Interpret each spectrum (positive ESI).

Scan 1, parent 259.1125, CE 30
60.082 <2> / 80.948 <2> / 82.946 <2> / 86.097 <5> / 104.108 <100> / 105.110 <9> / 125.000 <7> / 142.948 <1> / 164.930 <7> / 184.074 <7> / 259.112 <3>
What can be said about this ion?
Ion formula C8H21NO6P+; adduct and structure open. Class: Glycerophospholipids. The selected precursor is its M+1 isotope peak. Observed at 1.3 min.

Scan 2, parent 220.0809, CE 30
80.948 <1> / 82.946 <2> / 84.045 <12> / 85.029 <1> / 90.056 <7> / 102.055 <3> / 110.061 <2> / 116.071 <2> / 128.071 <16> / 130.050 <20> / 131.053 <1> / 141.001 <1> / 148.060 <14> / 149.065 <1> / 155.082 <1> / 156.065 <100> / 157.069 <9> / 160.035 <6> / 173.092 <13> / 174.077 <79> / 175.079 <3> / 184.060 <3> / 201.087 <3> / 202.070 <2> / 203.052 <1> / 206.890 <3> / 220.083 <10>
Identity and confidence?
Best ion formula, uncertain: C8H14NO6+. This spectrum alone may not be enough to confirm it. Observed at 1.3 min.

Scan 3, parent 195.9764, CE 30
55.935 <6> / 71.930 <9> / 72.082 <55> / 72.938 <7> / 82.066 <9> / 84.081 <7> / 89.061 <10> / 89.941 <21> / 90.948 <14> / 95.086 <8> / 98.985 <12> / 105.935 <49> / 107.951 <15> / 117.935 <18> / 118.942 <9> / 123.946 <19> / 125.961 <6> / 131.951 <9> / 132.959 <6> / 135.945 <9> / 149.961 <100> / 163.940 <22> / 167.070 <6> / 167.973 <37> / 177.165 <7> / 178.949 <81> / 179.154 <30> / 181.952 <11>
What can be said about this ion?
Likely inorganic or metal-containing ion. Observed at 1.8 min.

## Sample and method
Organism: Homo sapiens
MS platform: Agilent 6545 QTOF
This injection: genotype: control (empty vector); material: breast cancer cells; extract: 80% methanol; strain: MDA-MB-231; chromatography: Reversed phase; Agilent InfityLab Poroshell 120 SB-C18 (100 x 2.1mm, 2.7um)
Data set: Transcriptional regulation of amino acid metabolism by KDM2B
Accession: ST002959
